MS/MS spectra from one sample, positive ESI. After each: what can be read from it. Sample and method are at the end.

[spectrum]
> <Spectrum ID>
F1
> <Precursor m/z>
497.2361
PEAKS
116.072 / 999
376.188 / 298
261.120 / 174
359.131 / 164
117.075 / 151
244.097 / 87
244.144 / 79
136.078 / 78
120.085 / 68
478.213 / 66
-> Small ions: 116.072 C5H10NO2+. RT 197 s.

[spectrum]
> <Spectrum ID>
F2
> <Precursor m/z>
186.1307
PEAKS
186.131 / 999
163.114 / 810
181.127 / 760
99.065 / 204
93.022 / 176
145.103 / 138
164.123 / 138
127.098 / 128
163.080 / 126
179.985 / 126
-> Not annotated. RT 239 s.

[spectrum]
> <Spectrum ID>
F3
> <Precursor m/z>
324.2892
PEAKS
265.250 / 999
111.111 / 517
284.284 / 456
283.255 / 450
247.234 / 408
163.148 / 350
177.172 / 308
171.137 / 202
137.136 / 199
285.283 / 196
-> Best ion formula, uncertain: C20H38NO2+. Some main peaks are unassigned, so the spectrum may be mixed. RT 466 s.

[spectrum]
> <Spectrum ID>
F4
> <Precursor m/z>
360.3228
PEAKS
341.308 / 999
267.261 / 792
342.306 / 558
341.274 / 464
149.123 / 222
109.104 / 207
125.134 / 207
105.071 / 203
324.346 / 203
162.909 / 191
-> Best ion formula, uncertain: C22H43NNaO+. This ion alone may not settle the call. Some main peaks are unassigned, so the spectrum may be mixed. RT 487 s.

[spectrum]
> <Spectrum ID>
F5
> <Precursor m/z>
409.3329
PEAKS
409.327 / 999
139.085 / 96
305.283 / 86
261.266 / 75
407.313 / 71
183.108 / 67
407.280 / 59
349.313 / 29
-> Best ion formula, uncertain: C23H46NaO4+. This ion alone may not settle the call. RT 504 s.

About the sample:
Acquired on: maXis
This injection: run type: blank
Project: Staphylococcus healthy skin isolates
